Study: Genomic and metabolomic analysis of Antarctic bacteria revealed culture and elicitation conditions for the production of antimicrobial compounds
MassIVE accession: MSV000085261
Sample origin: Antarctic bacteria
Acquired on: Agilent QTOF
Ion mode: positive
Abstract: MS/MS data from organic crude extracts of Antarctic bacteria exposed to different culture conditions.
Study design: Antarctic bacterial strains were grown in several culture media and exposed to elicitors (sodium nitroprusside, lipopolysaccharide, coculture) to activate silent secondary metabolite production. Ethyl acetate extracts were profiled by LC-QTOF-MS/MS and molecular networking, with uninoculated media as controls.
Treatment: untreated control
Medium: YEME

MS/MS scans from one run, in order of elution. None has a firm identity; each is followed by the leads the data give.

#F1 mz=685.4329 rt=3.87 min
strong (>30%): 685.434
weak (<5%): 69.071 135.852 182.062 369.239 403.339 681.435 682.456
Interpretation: Ion formula C42H63NaO4P+; adduct and structure open. Another ion of the same compound would help confirm this.

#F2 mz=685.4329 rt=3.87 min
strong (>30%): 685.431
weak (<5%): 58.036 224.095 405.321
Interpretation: Ion formula C42H63NaO4P+; adduct and structure open. Likely class: Organic phosphoric acids and derivatives. Another ion of the same compound would help confirm this. (p = 0.96)

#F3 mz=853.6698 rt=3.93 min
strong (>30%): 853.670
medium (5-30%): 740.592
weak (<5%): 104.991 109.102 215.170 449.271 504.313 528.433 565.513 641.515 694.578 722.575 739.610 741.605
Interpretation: Low-mass fragments fit 109.102 C8H13+.

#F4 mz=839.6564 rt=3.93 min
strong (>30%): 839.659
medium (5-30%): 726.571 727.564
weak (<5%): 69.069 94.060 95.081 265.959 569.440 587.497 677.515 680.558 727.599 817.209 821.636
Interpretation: Low-mass fragments fit 69.069 C5H9+.

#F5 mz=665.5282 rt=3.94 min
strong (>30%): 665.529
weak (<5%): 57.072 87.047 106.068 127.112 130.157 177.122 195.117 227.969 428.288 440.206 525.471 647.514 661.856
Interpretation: Precursor loses H2O to 647.514. Low-mass fragments fit 130.157 C8H20N+.

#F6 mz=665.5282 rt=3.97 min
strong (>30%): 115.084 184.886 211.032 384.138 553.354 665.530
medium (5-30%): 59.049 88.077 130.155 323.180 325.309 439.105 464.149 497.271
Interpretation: Low-mass fragments fit 88.077 C4H10NO+, 59.049 C3H7O+.

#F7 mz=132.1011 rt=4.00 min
strong (>30%): 60.080 [C3H10N+ loss of C3H4O2] 73.029 [C3H5O2+ loss of C3H9N]
medium (5-30%): 58.064 [C3H8N+ loss of C3H6O2] 59.072 104.107 [C5H14NO+ loss of CO]
weak (<5%): 74.031 77.040
Interpretation: Ion C6H14NO2+, likely [M+H]+ of C6H13NO2; structure open. (p = 0.75)

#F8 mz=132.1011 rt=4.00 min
strong (>30%): 58.065 [C3H8N+ loss of C3H6O2] 60.083
medium (5-30%): 53.011 59.074 71.073 73.027 [C3H5O2+ loss of C3H9N] 90.045
weak (<5%): 63.026 102.951
Interpretation: Ion C6H14NO2+, likely [M+H]+ of C6H13NO2; structure open. (p = 0.87).
Chance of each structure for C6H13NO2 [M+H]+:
  Alanine betaine, CC(C(=O)[O-])[N+](C)(C)C, p=0.11
  none of these, p=0.89
